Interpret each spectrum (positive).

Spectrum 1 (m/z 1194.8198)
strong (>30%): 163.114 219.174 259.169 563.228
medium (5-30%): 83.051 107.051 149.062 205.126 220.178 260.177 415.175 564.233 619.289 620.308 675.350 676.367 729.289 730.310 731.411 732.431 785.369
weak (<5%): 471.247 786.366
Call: Best ion formula, uncertain: C73H112NO12+. This ion alone may not settle the call. tR 6.9 min.

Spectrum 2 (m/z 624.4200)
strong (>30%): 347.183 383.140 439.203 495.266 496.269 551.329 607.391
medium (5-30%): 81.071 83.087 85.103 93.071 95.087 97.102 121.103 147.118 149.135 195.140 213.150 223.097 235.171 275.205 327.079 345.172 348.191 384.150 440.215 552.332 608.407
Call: Fragments with one fitting formula: 147.118 C11H15+, 97.102 C7H13+, 81.071 C6H9+. No formula scored well. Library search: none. tR 7.0 min.

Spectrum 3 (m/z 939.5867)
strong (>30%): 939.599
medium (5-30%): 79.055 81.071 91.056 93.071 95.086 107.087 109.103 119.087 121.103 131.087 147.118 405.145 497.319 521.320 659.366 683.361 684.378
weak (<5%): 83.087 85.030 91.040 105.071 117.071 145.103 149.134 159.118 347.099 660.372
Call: Fragments with one fitting formula: 105.071 C8H9+, 95.086 C7H11+, 93.071 C7H9+, 79.055 C6H7+. No formula scored well. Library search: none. tR 7.0 min.

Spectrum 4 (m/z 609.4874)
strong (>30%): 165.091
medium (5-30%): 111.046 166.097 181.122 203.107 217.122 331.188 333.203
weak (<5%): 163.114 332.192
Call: Ion formula C40H65O4+; adduct and structure open. This scan alone may not settle the call. tR 7.1 min.
Fragment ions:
- 217.122 C14H17O2+
- 203.107 C13H15O2+
- 181.122 C11H17O2+
- 165.091 C10H13O2+

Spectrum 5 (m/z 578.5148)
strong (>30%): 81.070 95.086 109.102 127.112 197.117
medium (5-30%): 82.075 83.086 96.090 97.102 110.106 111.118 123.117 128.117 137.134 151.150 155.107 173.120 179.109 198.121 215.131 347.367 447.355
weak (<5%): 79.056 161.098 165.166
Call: Candidate ion formulas, none certain: C36H68NO4+, score 0.89. Assuming C36H68NO4+: fragment formulas: 347.367 C25H47+, 197.117 C11H17O3+, 155.107 C9H15O2+, 127.112 C8H15O+, 123.117 C9H15+, 109.102 C8H13+, 97.102 C7H13+, 95.086 C7H11+, 83.086 C6H11+, 81.070 C6H9+. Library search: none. tR 7.1 min.

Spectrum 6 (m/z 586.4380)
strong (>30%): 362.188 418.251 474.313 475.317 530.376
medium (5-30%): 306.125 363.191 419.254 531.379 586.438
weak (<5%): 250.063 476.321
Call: C36H61NO3P+; most likely C36H60NO3P as [M+H]+. No structure assigned. Likely class: Benzene and substituted derivatives. tR 7.2 min.
Fragment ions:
- 586.438 C36H61NO3P+ (precursor)
- 530.376 C32H53NO3P+ loss of C4H8
- 474.313 C28H45NO3P+ loss of C8H16
- 418.251 C24H37NO3P+ loss of C12H24
- 362.188 C20H29NO3P+
- 306.125 C16H21NO3P+
- 250.063 C12H13NO3P+
Candidates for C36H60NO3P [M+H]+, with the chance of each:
- CCCCN(CCCC)P(=O)(Oc1ccc(C(C)(C)C)cc1C(C)(C)C)Oc1ccc(C(C)(C)C)cc1C(C)(C)C (in silico): 11%
- CC(C)(C)c1cc(C(C)(C)C)c(OP(N)(=O)Oc2c(C(C)(C)C)cc(C(C)(C)C)cc2C(C)(C)C)c(C(C)(C)C)c1 (in silico): 3%
- other: 86%

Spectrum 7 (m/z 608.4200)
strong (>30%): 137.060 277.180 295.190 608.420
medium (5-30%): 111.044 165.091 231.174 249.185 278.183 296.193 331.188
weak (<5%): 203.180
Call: Best ion formula, uncertain: C36H60NNaO3P+. This ion alone may not settle the call. tR 7.2 min.

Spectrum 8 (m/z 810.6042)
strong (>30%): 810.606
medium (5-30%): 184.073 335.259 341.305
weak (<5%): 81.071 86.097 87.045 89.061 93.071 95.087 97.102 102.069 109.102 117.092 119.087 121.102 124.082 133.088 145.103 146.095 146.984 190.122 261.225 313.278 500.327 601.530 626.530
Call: C46H85NO8P+; most likely C46H84NO8P as [M+H]+. No structure assigned. This scan alone may not settle the call. tR 7.2 min.
Fragment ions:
- 810.606 C46H85NO8P+ (precursor)
- 500.327 C27H49O6P+•
- 341.305 C21H41O3+
- 335.259 C21H35O3+
- 190.122 C12H16NO+
- 184.073 C5H15NO4P+
- 121.102 C9H13+
- 117.092 C6H13O2+
- 109.102 C8H13+
- 97.102 C7H13+
- 87.045 C4H7O2+
- 86.097 C5H12N+

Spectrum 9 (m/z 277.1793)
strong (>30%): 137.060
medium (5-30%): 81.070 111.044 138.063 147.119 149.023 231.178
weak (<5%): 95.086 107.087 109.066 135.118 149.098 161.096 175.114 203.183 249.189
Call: Ion formula C17H25O3+; adduct and structure open. This scan alone may not settle the call. tR 7.2 min.
Fragment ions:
- 161.096 C11H13O+ loss of C6H12O2
- 149.023 C8H5O3+ loss of C9H20
- 137.060 C8H9O2+ loss of C9H16O
- 135.118 C10H15+ loss of C7H10O3
- 111.044 C6H7O2+ loss of C11H18O
- 95.086 C7H11+ loss of C10H14O3
- 81.070 C6H9+ loss of C11H16O3

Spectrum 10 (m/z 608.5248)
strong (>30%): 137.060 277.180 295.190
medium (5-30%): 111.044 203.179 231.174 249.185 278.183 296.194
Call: Candidate ion formulas, none certain: C37H70NO5+, score 0.81. If right, neutral C37H66O5, [M+NH4]+. Assuming C37H70NO5+: fragments: 295.190 C17H27O4+, 277.180 C17H25O3+, 249.185 C16H25O2+, 231.174 C16H23O+, 203.179 C15H23+, 137.060 C8H9O2+, 111.044 C6H7O2+. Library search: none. tR 7.2 min.

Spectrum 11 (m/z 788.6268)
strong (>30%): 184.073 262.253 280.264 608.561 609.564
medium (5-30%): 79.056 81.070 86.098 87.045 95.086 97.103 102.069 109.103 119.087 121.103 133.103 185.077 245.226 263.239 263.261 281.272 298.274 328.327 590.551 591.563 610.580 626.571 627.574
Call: Fragments with one fitting formula: 95.086 C7H11+, 81.070 C6H9+. No formula scored well. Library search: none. tR 7.2 min.

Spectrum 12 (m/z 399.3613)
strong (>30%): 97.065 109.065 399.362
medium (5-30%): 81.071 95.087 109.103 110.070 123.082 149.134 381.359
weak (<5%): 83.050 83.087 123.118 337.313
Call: Tentatively campest-4-en-3-one, CC(C)C(C)CCC(C)C1CCC2C3CCC4=CC(=O)CCC4(C)C3CCC12C (C28H46O, [M+H]+). Likely class: Steroids and steroid derivatives. tR 7.2 min.
Fragment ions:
- 399.362 C28H47O+ (precursor)
- 149.134 C11H17+
- 123.118 C9H15+
- 109.065 C7H9O+
- 97.065 C6H9O+
- 83.087 C6H11+
- 83.050 C5H7O+
Candidates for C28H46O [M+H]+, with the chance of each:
- campest-4-en-3-one, CC(C)C(C)CCC(C)C1CCC2C3CCC4=CC(=O)CCC4(C)C3CCC12C: 67%
- CCC(C)CCCC(C)C1CCC2C3CCC4=CC(=O)CCC4(C)C3CCC12C: 3%
- other: 30%

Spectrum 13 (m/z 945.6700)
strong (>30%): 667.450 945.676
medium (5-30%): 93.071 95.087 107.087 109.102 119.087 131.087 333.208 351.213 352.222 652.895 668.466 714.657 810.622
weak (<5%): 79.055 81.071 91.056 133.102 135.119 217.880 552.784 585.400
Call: Fragments with one fitting formula: 131.087 C10H11+, 109.102 C8H13+, 95.087 C7H11+, 79.055 C6H7+. No formula scored well. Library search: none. tR 7.2 min.

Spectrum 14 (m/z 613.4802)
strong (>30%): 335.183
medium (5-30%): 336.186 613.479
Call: Best ion formula, uncertain: C37H66NaO5+. This ion alone may not settle the call. tR 7.3 min.
Fragment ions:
- 613.479 C37H66NaO5+ (precursor)
- 335.183 C17H28NaO5+

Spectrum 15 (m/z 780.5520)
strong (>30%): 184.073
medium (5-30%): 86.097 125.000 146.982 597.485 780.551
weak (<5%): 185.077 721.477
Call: Probably PC 36:5, C44H78NO8P, as [M+H]+. tR 7.4 min.
Fragment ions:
- 780.551 C44H79NO8P+ (precursor)
- 597.485 C32H70O7P+ loss of C12H9NO
- 184.073 C5H15NO4P+
- 125.000 C2H6O4P+
- 86.097 C5H12N+

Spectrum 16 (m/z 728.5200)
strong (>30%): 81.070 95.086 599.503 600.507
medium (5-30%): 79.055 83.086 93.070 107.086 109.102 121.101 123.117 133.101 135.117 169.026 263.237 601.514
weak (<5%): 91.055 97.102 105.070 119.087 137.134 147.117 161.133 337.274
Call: [M+NH4]+ of C40H71O8P; probably CCCCCC=CCC=CCCCCCCCC(=O)OCC(COP(=O)(O)OC)OC(=O)CCCCCCCC=CCC=CCCCCC or a near isomer. tR 7.4 min.
Fragment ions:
- 599.503 C39H67O4+ loss of CH8NO4P
- 337.274 C21H37O3+
- 263.237 C18H31O+
- 169.026 C4H10O5P+
- 161.133 C12H17+
- 147.117 C11H15+
- 135.117 C10H15+
- 133.101 C10H13+
- 123.117 C9H15+
- 121.101 C9H13+
- 109.102 C8H13+
- 107.086 C8H11+
- 105.070 C8H9+
- 97.102 C7H13+
- 95.086 C7H11+
- 93.070 C7H9+
- 91.055 C7H7+
- 83.086 C6H11+
- 81.070 C6H9+
- 79.055 C6H7+
Candidates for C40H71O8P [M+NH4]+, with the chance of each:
- CCCCCC=CCC=CCCCCCCCC(=O)OCC(COP(=O)(O)OC)OC(=O)CCCCCCCC=CCC=CCCCCC: 72%
- CCC=CCC=CCC=CCCCCCCCCCC(=O)OC(COC(=O)CCCCCCCC=CCCCCCC)COP(=O)(O)OC: 3%
- other: 25%

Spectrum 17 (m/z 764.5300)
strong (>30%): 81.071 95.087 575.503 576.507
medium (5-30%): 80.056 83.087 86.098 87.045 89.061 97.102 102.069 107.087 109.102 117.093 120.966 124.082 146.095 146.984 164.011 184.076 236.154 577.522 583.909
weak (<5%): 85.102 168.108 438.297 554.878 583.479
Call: Fragments with one fitting formula: 109.102 C8H13+, 97.102 C7H13+. No formula scored well. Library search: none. tR 7.4 min.

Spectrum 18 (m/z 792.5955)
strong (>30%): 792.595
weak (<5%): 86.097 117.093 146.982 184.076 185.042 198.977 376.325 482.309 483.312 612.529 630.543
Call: Best ion formula, uncertain: C44H83NNaO9+. This scan alone may not settle the call. tR 7.4 min.
Fragment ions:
- 792.595 C44H83NNaO9+ (precursor)
- 630.543 C38H73NNaO4+ loss of C6H10O5
- 482.309 C24H45NNaO7+
- 185.042 C6H10NaO5+
- 184.076 C12H10NO+
- 86.097 C5H12N+

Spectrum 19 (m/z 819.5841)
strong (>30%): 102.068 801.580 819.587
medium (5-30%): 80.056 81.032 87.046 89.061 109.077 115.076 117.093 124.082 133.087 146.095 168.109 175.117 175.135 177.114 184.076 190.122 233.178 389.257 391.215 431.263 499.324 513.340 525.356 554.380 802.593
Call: Fragments with one fitting formula: 115.076 C6H11O2+, 109.077 C6H9N2+. No formula scored well. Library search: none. tR 7.4 min.

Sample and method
Source: Zea mays
Mass spectrometer: Q-Exactive
Method: Q-Exactive LC-MS/MS
Health: healthy
Data set: 3D-Maize I
